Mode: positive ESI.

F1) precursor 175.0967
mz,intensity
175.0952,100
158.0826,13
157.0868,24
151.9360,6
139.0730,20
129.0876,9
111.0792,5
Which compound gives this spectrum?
Composition C8H15O4+; not identified further. This scan alone may not settle the call. tR 2.6 min.

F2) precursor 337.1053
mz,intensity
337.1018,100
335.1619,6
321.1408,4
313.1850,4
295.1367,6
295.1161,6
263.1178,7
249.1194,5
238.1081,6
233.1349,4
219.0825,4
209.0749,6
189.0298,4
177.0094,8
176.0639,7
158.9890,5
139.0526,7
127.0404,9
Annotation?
Ion formula probably C18H18NaO5+. Another ion of the same compound would help confirm this. tR 2.6 min.

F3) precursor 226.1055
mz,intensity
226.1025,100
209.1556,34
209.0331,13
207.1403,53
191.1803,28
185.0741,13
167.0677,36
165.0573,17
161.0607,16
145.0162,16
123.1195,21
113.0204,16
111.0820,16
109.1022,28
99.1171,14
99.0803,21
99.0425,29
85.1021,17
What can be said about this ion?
Small ions: 99.1171 C7H15+, 85.1021 C6H13+. tR 2.6 min.

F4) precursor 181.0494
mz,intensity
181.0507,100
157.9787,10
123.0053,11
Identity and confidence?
Composition C9H9O4+; not identified further. This scan alone may not settle the call. tR 2.7 min.

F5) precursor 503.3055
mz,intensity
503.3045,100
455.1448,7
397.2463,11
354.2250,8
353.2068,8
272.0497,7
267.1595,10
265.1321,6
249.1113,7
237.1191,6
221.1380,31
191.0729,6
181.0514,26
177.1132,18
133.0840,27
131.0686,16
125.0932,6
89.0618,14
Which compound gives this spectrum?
Composition C22H47O12+; not identified further. This scan alone may not settle the call. tR 2.8 min.

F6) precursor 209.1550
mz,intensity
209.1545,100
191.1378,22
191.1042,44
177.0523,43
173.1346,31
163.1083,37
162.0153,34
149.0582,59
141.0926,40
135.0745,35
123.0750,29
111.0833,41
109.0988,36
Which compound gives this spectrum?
Ion formula probably C13H21O2+. This scan alone may not settle the call. Some main peaks are unassigned, so the spectrum may be mixed. tR 2.7 min.

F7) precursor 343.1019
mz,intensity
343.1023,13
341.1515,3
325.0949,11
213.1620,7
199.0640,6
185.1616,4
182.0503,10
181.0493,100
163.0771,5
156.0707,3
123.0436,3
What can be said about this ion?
Ion C15H19O9+, likely [M+H]+ of C15H18O9; structure open. This scan alone may not settle the call. tR 2.9 min.
Assigned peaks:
  m/z 181.0493 C9H9O4+
  m/z 343.1023 precursor

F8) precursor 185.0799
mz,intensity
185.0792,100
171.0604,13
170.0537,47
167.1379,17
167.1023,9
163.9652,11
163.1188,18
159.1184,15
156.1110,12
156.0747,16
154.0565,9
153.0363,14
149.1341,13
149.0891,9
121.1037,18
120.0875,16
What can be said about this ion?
Composition C9H13O4+; not identified further. This scan alone may not settle the call. Some main peaks are unassigned, so the spectrum may be mixed. tR 2.6 min.

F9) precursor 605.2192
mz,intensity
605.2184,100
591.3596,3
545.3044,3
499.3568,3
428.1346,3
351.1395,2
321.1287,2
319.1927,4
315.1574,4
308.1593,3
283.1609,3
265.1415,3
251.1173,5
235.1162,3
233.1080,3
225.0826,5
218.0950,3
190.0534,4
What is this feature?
Ion formula probably C28H38NaO13+. This scan alone may not settle the call. tR 2.7 min.

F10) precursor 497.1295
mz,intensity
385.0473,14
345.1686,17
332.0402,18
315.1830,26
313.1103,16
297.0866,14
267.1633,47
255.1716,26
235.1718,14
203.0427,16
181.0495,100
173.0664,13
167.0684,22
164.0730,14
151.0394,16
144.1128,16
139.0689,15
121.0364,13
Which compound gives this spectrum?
Composition C22H25O13+; not identified further. This scan alone may not settle the call. Some main peaks are unassigned, so the spectrum may be mixed. tR 2.9 min.

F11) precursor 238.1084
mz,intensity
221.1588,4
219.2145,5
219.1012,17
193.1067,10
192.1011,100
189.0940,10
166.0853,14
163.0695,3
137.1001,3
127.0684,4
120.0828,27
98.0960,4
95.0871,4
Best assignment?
Ranked ion formulas (unconfirmed): C12H16NO4+ 0.52. The first would be C12H15NO4 as [M+H]+. If C12H16NO4+: fragment formulas: 192.1011 C11H14NO2+, 166.0853 C9H12NO2+, 98.0960 C6H12N+. tR 2.8 min.

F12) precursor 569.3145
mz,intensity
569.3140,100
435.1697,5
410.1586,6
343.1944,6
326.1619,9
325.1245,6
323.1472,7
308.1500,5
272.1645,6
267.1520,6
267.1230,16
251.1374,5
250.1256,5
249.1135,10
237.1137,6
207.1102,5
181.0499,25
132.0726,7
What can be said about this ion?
Ion formula probably C24H50NaO13+. Another ion of the same compound would help confirm this. tR 2.7 min.

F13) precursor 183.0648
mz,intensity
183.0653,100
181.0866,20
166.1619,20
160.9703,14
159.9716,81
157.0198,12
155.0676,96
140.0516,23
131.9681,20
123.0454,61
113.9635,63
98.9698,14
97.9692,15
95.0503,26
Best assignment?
Composition C9H11O4+; not identified further. This scan alone may not settle the call. tR 2.7 min.

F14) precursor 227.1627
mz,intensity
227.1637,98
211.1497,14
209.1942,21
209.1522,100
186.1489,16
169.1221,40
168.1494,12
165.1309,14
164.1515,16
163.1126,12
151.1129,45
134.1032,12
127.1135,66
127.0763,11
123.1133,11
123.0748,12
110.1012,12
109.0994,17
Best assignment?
Composition C13H23O3+; not identified further. This scan alone may not settle the call. tR 2.9 min.

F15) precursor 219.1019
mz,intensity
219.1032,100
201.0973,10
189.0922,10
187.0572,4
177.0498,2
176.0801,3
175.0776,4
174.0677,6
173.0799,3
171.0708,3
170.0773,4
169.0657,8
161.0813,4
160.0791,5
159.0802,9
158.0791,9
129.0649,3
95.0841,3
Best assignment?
Composition C13H15O3+; not identified further. This scan alone may not settle the call. tR 2.7 min.

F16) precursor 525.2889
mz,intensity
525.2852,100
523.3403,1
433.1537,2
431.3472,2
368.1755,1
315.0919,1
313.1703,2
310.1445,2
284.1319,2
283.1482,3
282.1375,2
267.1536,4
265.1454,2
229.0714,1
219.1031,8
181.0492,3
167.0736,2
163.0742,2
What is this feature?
Composition C22H46NaO12+; not identified further. Another ion of the same compound would help confirm this. tR 2.7 min.

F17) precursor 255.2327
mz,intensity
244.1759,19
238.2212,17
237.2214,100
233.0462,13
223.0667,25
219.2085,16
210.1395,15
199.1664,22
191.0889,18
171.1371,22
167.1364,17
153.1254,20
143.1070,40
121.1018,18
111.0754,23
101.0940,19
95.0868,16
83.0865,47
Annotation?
A weak lead: FA 16:1, C16H30O2, [M+H]+. tR 2.7 min.

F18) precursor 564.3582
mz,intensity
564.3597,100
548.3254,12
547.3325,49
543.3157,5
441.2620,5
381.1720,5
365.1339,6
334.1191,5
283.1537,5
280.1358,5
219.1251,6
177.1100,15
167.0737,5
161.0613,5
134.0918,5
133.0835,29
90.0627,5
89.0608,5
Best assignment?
Ion formula probably C24H54NO13+. This scan alone may not settle the call. tR 2.8 min.
Assigned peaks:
  m/z 89.0608 C4H9O2+
  m/z 283.1537 C15H23O5+
  m/z 547.3325 C24H51O13+ loss of NH3
  m/z 548.3254 C23H50NO13+ loss of CH4
  m/z 564.3597 precursor

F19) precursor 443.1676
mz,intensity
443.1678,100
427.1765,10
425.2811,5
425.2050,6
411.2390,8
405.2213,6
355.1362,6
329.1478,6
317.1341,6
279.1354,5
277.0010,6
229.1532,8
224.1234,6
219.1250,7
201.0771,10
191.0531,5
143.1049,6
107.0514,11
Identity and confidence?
Ion formula probably C22H28NaO8+. This scan alone may not settle the call. tR 2.9 min.

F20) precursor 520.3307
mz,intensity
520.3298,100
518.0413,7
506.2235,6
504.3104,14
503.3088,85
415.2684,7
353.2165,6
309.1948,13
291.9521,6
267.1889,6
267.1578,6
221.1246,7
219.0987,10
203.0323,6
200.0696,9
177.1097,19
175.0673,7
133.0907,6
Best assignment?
[M+NH4]+ of C22H46O12, probably undecaethylene glycol, OCCOCCOCCOCCOCCOCCOCCOCCOCCOCCOCCO. This scan alone may not settle the call. tR 2.8 min.
Assigned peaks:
  m/z 200.0696 C12H10NO2+
  m/z 203.0323 C11H7O4+
  m/z 267.1578 C15H23O4+
  m/z 503.3088 C22H47O12+ loss of NH3
  m/z 520.3298 precursor
Ranked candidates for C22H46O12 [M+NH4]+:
  undecaethylene glycol, OCCOCCOCCOCCOCCOCCOCCOCCOCCOCCOCCO, p=0.86
  none of these, p=0.14

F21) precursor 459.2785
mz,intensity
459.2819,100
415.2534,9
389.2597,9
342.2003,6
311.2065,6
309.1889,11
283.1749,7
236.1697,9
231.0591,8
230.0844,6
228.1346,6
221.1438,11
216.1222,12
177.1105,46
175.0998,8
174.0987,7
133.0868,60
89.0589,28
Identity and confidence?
[M+H]+ of C20H42O11, probably decaethylene glycol, OCCOCCOCCOCCOCCOCCOCCOCCOCCOCCO. Class: Organooxygen compounds. tR 2.7 min.
Assigned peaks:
  m/z 89.0589 C4H9O2+
  m/z 133.0868 C6H13O3+
  m/z 283.1749 C12H27O7+
  m/z 309.1889 C14H29O7+
  m/z 311.2065 C14H31O7+
  m/z 415.2534 C18H39O10+ loss of C2H4O
  m/z 459.2819 precursor
Ranked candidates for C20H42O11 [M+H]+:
  decaethylene glycol, OCCOCCOCCOCCOCCOCCOCCOCCOCCOCCO, p=0.83
  none of these, p=0.17

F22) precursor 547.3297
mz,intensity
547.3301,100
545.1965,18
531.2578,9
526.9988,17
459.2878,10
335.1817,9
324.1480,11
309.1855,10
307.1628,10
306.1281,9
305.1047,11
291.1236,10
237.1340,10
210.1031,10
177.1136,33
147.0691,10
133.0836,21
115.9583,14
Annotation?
Ion formula probably C24H51O13+. This scan alone may not settle the call. tR 2.8 min.

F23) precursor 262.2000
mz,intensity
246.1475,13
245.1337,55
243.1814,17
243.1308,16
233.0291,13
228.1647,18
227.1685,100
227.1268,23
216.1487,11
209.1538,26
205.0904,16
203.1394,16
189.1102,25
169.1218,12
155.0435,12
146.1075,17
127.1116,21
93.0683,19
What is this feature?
Composition C13H28NO4+; not identified further. This scan alone may not settle the call. Some main peaks are unassigned, so the spectrum may be mixed. tR 2.9 min.

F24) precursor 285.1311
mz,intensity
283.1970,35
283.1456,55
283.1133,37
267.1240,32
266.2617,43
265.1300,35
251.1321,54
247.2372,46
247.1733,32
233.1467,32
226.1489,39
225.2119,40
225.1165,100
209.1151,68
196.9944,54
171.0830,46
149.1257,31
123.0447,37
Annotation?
Not annotated. tR 2.9 min.

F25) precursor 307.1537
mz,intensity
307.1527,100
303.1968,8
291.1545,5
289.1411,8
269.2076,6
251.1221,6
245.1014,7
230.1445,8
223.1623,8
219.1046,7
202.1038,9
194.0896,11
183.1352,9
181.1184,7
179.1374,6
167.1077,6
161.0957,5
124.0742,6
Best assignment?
Ion formula probably C17H23O5+. tR 2.8 min.

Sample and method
Source: Homo sapiens
Instrument: maXis
Preparation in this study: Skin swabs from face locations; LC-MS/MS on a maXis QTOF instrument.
Sample metadata: material: facial skin swab; treatment: Colgate facial cleanser; time: day 14, 24 hours after use
Data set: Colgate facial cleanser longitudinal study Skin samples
Keywords: Facial cleanser, skin, temporal
Accession: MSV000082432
